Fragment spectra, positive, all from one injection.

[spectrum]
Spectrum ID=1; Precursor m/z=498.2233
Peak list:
  94.0655[8] C6H8N+
  123.0802[7] C8H11O+
  124.0393[15] C6H6NO2+
  124.0759[7] C7H10NO+
  136.0756[7] C8H10NO+
  138.0912[45] C8H12NO+
  185.1075[7] C12H13N2+
  201.1021[12] C12H13N2O+
  213.1019[10] C13H13N2O+
  215.1180[8] C13H15N2O+
  229.0974[8] C13H13N2O2+
  229.1331[7] C14H17N2O+
  241.0967[27] C14H13N2O2+
  241.1331[25] C15H17N2O+
  243.1120[12]
  257.1286[6] C15H17N2O2+
  269.0925[7] C15H13N2O3+
  283.1071[9] C16H15N2O3+
  301.1176[15] C16H17N2O4+
  329.1126[8] C17H17N2O5+
  334.1907[15] C21H24N3O+
  362.1856[11] C22H24N3O2+
  380.1960[6] C22H26N3O3+
  394.2127[11] C23H28N3O3+
  422.2069[26] C24H28N3O4+
  440.2166[13]
  450.2012[10] C25H28N3O5+
  468.2121[100] C25H30N3O6+
Interpretation: Tentative composition C26H32N3O7+. CE 27.5.

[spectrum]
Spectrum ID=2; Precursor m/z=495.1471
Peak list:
  69.0342[1]
  72.0814[4]
  81.0341[1]
  92.0864[2]
  133.1017[1]
  137.0237[7] C7H5O3+
  138.0256[1]
  163.0395[3]
  463.1205[100] C20H24NaO11+
  464.1236[2]
  495.1467[92] C21H28NaO12+ (precursor)
Interpretation: Ion C21H28NaO12+, likely [M+Na]+ of C21H28O12; structure open. CE 27.5.

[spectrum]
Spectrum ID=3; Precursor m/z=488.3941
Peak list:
  55.0550[3]
  57.0344[7] C3H5O+
  57.0707[24] C4H9+
  67.0550[21] C5H7+
  69.0707[5] C5H9+
  71.0862[13] C5H11+
  80.8865[3]
  81.0704[12] C6H9+
  83.0862[5] C6H11+
  85.1017[6] C6H13+
  93.0703[4] C7H9+
  95.0859[100] C7H11+
  100.9229[3]
  109.1016[4] C8H13+
  137.0586[3]
  159.1019[5] C8H15O3+
  215.1273[27] C11H19O4+
  313.2738[32] C19H37O3+
  453.3577[26] C27H49O5+
Interpretation: Tentative composition C27H54NO6+. CE 27.5.

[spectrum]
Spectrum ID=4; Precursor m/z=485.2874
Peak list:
  55.0551[7] C4H7+
  57.0343[19] C3H5O+
  57.0707[53] C4H9+
  67.0550[9] C5H7+
  69.0705[8] C5H9+
  71.0862[29] C5H11+
  81.0705[11] C6H9+
  83.0861[9] C6H11+
  85.1017[15] C6H13+
  89.0601[3]
  92.0868[1]
  95.0859[15] C7H11+
  97.1015[4] C7H13+
  98.9846[8] H4O4P+
  103.0754[2]
  109.1015[8] C8H13+
  123.1168[3]
  155.0102[2]
  239.2370[2]
  257.2455[2]
  313.2733[100] C19H37O3+
  314.2770[1]
Interpretation: Tentatively the lipid LPG 16:0 (C22H45O9P, [M+H]+). CE 27.5.

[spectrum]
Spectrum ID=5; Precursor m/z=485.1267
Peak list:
  70.0657[2]
  85.0286[2]
  85.8644[2]
  91.0549[3] C7H7+
  98.9758[2]
  119.0487[3] C8H7O+
  135.0441[4] C8H7O2+
  137.0597[14] C8H9O2+
  147.0440[8] C9H7O2+
  163.0385[10] C9H7O3+
  203.0522[3] C6H12NaO6+
  245.0630[13] C8H14NaO7+
  289.0524[63] C9H14NaO9+
  441.1361[17] C18H26NaO11+
  447.1520[2]
  485.1254[100] C19H26NaO13+ (precursor)
Interpretation: Tentative composition C19H26NaO13+. CE 27.5.

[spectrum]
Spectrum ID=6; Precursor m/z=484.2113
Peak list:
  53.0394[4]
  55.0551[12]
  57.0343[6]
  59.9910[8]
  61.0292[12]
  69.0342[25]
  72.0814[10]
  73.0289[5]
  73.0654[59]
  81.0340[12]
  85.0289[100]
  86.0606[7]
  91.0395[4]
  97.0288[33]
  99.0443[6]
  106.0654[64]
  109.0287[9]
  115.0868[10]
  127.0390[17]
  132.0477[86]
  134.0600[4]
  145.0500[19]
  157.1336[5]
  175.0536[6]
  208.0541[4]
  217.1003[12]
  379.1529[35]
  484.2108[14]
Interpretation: Tentative formulas, best first: C22H34N3O7S+, score 0.32. By mass alone: 157.1336 C8H17N2O+, 145.0500 C6H9O4+, 127.0390 C6H7O3+, 115.0868 C5H11N2O+, 109.0287 C6H5O2+, 106.0654 C7H8N+, 99.0443 C5H7O2+, 97.0288 C5H5O2+, 86.0606 C4H8NO+, 85.0289 C4H5O2+, 81.0340 C5H5O+, 73.0654 C4H9O+, 73.0289 C3H5O2+. CE 27.5.

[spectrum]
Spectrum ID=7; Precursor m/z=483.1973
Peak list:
  79.0547[8] C6H7+
  81.0703[7] C6H9+
  91.0546[7] C7H7+
  97.0651[13] C6H9O+
  116.0494[2]
  117.0575[3]
  118.0652[9] C8H8N+
  124.0758[2]
  125.0597[26] C7H9O2+
  134.0605[3]
  136.0756[13] C8H10NO+
  140.0700[4]
  142.0862[31] C7H12NO2+
  146.0596[6] C9H8NO+
  152.0706[4] C8H10NO2+
  162.0547[20] C9H8NO2+
  164.0704[100] C9H10NO2+
  178.0497[19] C9H8NO3+
  180.0654[11] C9H10NO3+
  182.0809[31] C9H12NO3+
  196.0605[2]
  257.0915[5] C14H13N2O3+
  257.1273[2]
  259.0709[2]
  275.1391[4] C15H19N2O3+
  285.1225[14]
  303.1335[38] C16H19N2O4+
  321.1438[7] C16H21N2O5+
Interpretation: Ion C22H31N2O10+, likely [M+H]+ of C22H30N2O10; structure open. Class: Pyridines and derivatives. CE 27.5.

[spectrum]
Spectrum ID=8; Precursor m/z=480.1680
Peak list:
  55.0186[8] C3H3O+
  69.0342[8] C4H5O+
  79.0547[8] C6H7+
  91.0546[80] C7H7+
  103.0543[10] C8H7+
  105.0337[15] C7H5O+
  105.0702[20] C8H9+
  107.0493[7] C7H7O+
  109.0651[19] C7H9O+
  119.0492[100] C8H7O+
  121.0649[9] C8H9O+
  123.0803[9] C8H11O+
  133.0646[12] C9H9O+
  137.0233[21] C7H5O3+
  137.0596[96] C8H9O2+
  147.0439[38] C9H7O2+
  151.0752[43] C9H11O2+
  161.0593[29] C10H9O2+
  162.0673[15] C10H10O2+•
  163.0391[8] C9H7O3+
  175.0751[20] C11H11O2+
  179.0699[21] C10H11O3+
  187.0754[10] C12H11O2+
  193.0313[9] C10H9O2S+
  193.0861[7] C11H13O3+
  205.0854[16] C12H13O3+
  309.1115[12] C19H17O4+
  341.1380[9] C20H21O5+
Interpretation: Tentative composition C23H30NO8S+. CE 27.5.

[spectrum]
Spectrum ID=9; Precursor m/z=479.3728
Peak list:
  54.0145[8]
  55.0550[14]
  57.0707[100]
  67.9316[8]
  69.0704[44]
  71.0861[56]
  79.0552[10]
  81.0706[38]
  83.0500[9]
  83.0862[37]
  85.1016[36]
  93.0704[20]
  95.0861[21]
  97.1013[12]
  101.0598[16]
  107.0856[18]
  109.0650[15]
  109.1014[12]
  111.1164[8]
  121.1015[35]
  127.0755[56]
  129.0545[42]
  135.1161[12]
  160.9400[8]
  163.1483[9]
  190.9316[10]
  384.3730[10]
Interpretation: By mass alone: 163.1483 C12H19+, 129.0545 C6H9O3+, 127.0755 C7H11O2+, 121.1015 C9H13+, 111.1164 C8H15+, 109.1014 C8H13+, 109.0650 C7H9O+, 107.0856 C8H11+, 101.0598 C5H9O2+, 97.1013 C7H13+, 95.0861 C7H11+, 93.0704 C7H9+, 85.1016 C6H13+, 69.0704 C5H9+. CE 27.5.

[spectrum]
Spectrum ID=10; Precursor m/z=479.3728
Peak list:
  55.0549[9] C4H7+
  57.0706[19] C4H9+
  67.0548[17] C5H7+
  69.0706[31] C5H9+
  71.0860[25] C5H11+
  81.0702[34] C6H9+
  83.0861[19] C6H11+
  93.0699[17] C7H9+
  95.0858[31] C7H11+
  97.1013[16] C7H13+
  105.0702[16] C8H9+
  107.0493[8] C7H7O+
  107.0855[16] C8H11+
  109.1013[19] C8H13+
  121.1010[9] C9H13+
  131.0853[8] C10H11+
  133.1010[21] C10H13+
  135.1164[9] C10H15+
  143.0854[9] C11H11+
  145.1008[9] C11H13+
  147.1167[8] C11H15+
  157.1011[8] C12H13+
  161.0954[9] C11H13O+
  189.0909[9] C12H13O2+
  401.3412[17] C27H45O2+
  425.3395[25]
  443.3516[100] C29H47O3+
  461.3623[21] C29H49O4+
Interpretation: Ion C29H51O5+, likely [M+H]+ of C29H50O5; structure open. CE 27.5.

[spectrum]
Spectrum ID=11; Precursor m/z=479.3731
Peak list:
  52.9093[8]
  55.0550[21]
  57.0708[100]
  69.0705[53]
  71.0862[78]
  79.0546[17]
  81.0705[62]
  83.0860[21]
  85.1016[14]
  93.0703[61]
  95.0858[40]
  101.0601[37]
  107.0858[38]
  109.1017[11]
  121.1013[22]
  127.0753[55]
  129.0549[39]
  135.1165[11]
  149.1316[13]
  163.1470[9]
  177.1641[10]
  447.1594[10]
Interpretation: By mass alone: 135.1165 C10H15+, 129.0549 C6H9O3+, 127.0753 C7H11O2+, 121.1013 C9H13+, 109.1017 C8H13+, 107.0858 C8H11+, 101.0601 C5H9O2+, 95.0858 C7H11+, 93.0703 C7H9+, 85.1016 C6H13+, 83.0860 C6H11+, 79.0546 C6H7+. CE 27.5.

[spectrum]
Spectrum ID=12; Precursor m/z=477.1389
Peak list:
  57.0343[1]
  61.0291[2]
  69.0342[5] C4H5O+
  81.0340[3]
  85.0289[10] C4H5O2+
  95.0495[2]
  97.0287[4] C5H5O2+
  109.0286[1]
  127.0390[1]
  134.0359[3]
  138.0310[2]
  163.0388[3]
  166.0259[2]
  167.0337[16] C8H7O4+
  184.0366[3]
  227.0695[3]
  240.0414[2]
  243.0653[3]
  255.0646[10] C15H11O4+
  257.0439[2]
  259.0962[4]
  269.0445[3]
  271.0595[5] C15H11O5+
  272.0670[2]
  283.0595[8] C16H11O5+
  299.0544[10] C16H11O6+
  300.0624[18] C16H12O6+•
  315.0857[100] C17H15O6+
Interpretation: Tentatively COc1ccc(-c2coc3cc(OC4OC(CO)C(O)C(O)C4O)c(OC)cc3c2=O)cc1O or a related isomer (C23H24O11, [M+H]+). Class: Isoflavonoids. CE 27.5.

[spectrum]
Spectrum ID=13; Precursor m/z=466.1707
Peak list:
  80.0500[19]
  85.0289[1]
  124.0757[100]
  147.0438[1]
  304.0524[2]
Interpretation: Tentative formulas, best first: C22H28NO10+, score 0.89. The first would be C22H24O10 as [M+NH4]+. By mass alone: 124.0757 C7H10NO+, 80.0500 C5H6N+. CE 27.5.

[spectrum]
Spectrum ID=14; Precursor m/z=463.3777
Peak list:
  55.0550[18] C4H7+
  57.0707[11] C4H9+
  67.0548[7] C5H7+
  69.0705[41] C5H9+
  71.0862[3]
  81.0704[9] C6H9+
  83.0860[14] C6H11+
  93.0703[3]
  95.0857[9] C7H11+
  97.1015[5] C7H13+
  107.0859[6] C8H11+
  109.1015[7] C8H13+
  119.0853[3]
  121.1016[2]
  131.0850[3]
  135.0807[3]
  137.0959[13] C9H13O+
  149.0958[15] C10H13O+
  163.1116[12] C11H15O+
  165.0907[100] C10H13O2+
  175.1111[6] C12H15O+
  177.0907[10] C11H13O2+
  189.0906[3]
  191.1061[10] C12H15O2+
  203.1066[9] C13H15O2+
  203.1428[2]
  205.1216[12] C13H17O2+
  427.3564[35] C29H47O2+
Interpretation: Tentatively Cc1c(C)c2c(c(C)c1O)CCC(C)(CCCC(C)CCCC(C)(O)CCCC(C)(C)O)O2 or a related isomer (C29H50O4, [M+H]+). Class: Prenol lipids. CE 27.5.
Chance of each structure for C29H50O4 [M+H]+: Cc1c(C)c2c(c(C)c1O)CCC(C)(CCCC(C)CCCC(C)(O)CCCC(C)(C)O)O2: 0.15; Cc1c(C)c2c(c(C)c1O)CCC(C)(CCCC(C)CC(O)CC(C)CCCC(C)(C)O)O2: 0.05; not listed: 0.80

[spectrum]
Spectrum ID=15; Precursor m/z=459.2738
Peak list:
  55.0187[11] C3H3O+
  55.0550[36] C4H7+
  67.0549[50] C5H7+
  69.0705[11] C5H9+
  79.0547[52] C6H7+
  81.0339[23] C5H5O+
  81.0704[41] C6H9+
  83.0861[11] C6H11+
  91.0546[46] C7H7+
  93.0703[29] C7H9+
  95.0496[35] C6H7O+
  95.0857[10] C7H11+
  105.0701[43] C8H9+
  107.0495[11] C7H7O+
  107.0859[27] C8H11+
  109.1014[29] C8H13+
  117.0699[12] C9H9+
  119.0858[20] C9H11+
  129.0701[12] C10H9+
  131.0855[11] C10H11+
  133.1011[24] C10H13+
  145.0651[12] C10H9O+
  145.1016[10] C11H13+
  163.1113[10] C11H15O+
  165.0911[32] C10H13O2+
  367.2276[24] C24H31O3+
  385.2382[48] C24H33O4+
  459.2733[100] C27H39O6+ (precursor)
Interpretation: Ion C27H39O6+, likely [M+H]+ of C27H38O6; structure open. CE 27.5.

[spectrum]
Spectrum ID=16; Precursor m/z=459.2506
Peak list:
  55.0551[19] C4H7+
  57.0343[17] C3H5O+
  67.0549[59] C5H7+
  69.0706[17] C5H9+
  79.0548[42] C6H7+
  81.0705[43] C6H9+
  91.0546[69] C7H7+
  93.0702[47] C7H9+
  95.0859[34] C7H11+
  98.9845[100] H4O4P+
  105.0702[45] C8H9+
  107.0859[29] C8H11+
  109.1013[14] C8H13+
  117.0701[18] C9H9+
  119.0858[40] C9H11+
  121.1013[28] C9H13+
  129.0699[17] C10H9+
  131.0855[26] C10H11+
  133.1012[32] C10H13+
  143.0853[17] C11H11+
  145.1012[23] C11H13+
  147.1170[21] C11H15+
  171.1161[16] C13H15+
  189.1636[13] C14H21+
  203.1791[20] C15H23+
  269.2258[27] C20H29+
  287.2365[37] C20H31O+
  361.2726[35]
Interpretation: Tentatively the lipid LPA 20:4 (C23H39O7P, [M+H]+). CE 27.5.

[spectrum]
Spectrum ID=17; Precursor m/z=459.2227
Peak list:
  55.0551[12] C4H7+
  67.0549[20] C5H7+
  69.0342[38] C4H5O+
  69.0706[16] C5H9+
  81.0341[24] C5H5O+
  81.0704[22] C6H9+
  83.0497[11] C5H7O+
  85.0289[61] C4H5O2+
  87.0082[37] C3H3O3+
  93.0702[19] C7H9+
  95.0859[40] C7H11+
  97.0288[21] C5H5O2+
  99.0808[16] C6H11O+
  105.0185[29] C3H5O4+
  107.0859[33] C8H11+
  109.0287[19] C6H5O2+
  109.1015[100] C8H13+
  119.0856[39] C9H11+
  121.1013[20] C9H13+
  123.0804[17] C8H11O+
  123.1169[12] C9H15+
  127.0390[30] C6H7O3+
  133.1011[43] C10H13+
  135.1168[76] C10H15+
  137.0959[35] C9H13O+
  175.1479[41] C13H19+
  193.1586[53] C13H21O+
  211.1691[38] C13H23O2+
Interpretation: Tentatively CC1=CC(=O)CC(C)(C)C1CCC(C)OC1OC(COC(=O)CC(=O)O)C(O)C(O)C1O or a related isomer (C22H34O10, [M+H]+). CE 27.5.
Chance of each structure for C22H34O10 [M+H]+: CC1=CC(=O)CC(C)(C)C1CCC(C)OC1OC(COC(=O)CC(=O)O)C(O)C(O)C1O: 0.38; not listed: 0.62

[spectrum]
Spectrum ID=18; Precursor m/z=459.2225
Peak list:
  55.0550[7] C4H7+
  67.0550[10] C5H7+
  69.0341[11] C4H5O+
  69.0706[7] C5H9+
  81.0340[9] C5H5O+
  81.0704[11] C6H9+
  83.0861[7] C6H11+
  85.0290[19] C4H5O2+
  87.0082[8] C3H3O3+
  93.0703[9] C7H9+
  95.0859[21] C7H11+
  107.0859[14] C8H11+
  109.1014[44] C8H13+
  111.0806[21] C7H11O+
  119.0856[19] C9H11+
  121.1013[11] C9H13+
  123.0805[20] C8H11O+
  123.1168[7] C9H15+
  133.1012[24] C10H13+
  135.1168[26] C10H15+
  137.0959[49] C9H13O+
  138.1039[6]
  149.1326[8] C11H17+
  165.1272[8] C11H17O+
  175.1478[35] C13H19+
  193.1586[24] C13H21O+
  211.1691[100] C13H23O2+
  269.0443[12]
Interpretation: Tentatively CC1=CC(=O)CC(C)(C)C1CCC(C)OC1OC(COC(=O)CC(=O)O)C(O)C(O)C1O or a related isomer (C22H34O10, [M+H]+). CE 27.5.
Chance of each structure for C22H34O10 [M+H]+: CC1=CC(=O)CC(C)(C)C1CCC(C)OC1OC(COC(=O)CC(=O)O)C(O)C(O)C1O: 0.66; not listed: 0.34

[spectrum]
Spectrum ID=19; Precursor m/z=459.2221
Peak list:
  55.0550[7] C4H7+
  67.0549[16] C5H7+
  69.0341[13] C4H5O+
  69.0705[11] C5H9+
  81.0703[19] C6H9+
  83.0495[10] C5H7O+
  83.0859[7] C6H11+
  85.0288[14] C4H5O2+
  93.0702[10] C7H9+
  95.0859[34] C7H11+
  99.0805[6] C6H11O+
  105.0701[7] C8H9+
  107.0858[31] C8H11+
  109.0649[11] C7H9O+
  109.1014[100] C8H13+
  119.0855[35] C9H11+
  121.1013[14] C9H13+
  123.0804[13] C8H11O+
  123.1170[10] C9H15+
  133.1011[23] C10H13+
  135.1167[95] C10H15+
  137.0960[19] C9H13O+
  149.1327[6] C11H17+
  151.1116[10] C10H15O+
  151.1480[10] C11H19+
  175.1479[36] C13H19+
  193.1585[43] C13H21O+
  211.1688[38] C13H23O2+
Interpretation: Tentatively CC1=CC(=O)CC(C)(C)C1CCC(C)OC1OC(COC(=O)CC(=O)O)C(O)C(O)C1O or a related isomer (C22H34O10, [M+H]+). CE 27.5.
Chance of each structure for C22H34O10 [M+H]+: CC1=CC(=O)CC(C)(C)C1CCC(C)OC1OC(COC(=O)CC(=O)O)C(O)C(O)C1O: 0.67; not listed: 0.33

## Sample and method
Organism listed for the study: Alsophila spinulosa
Acquired on: Q Exactive
Data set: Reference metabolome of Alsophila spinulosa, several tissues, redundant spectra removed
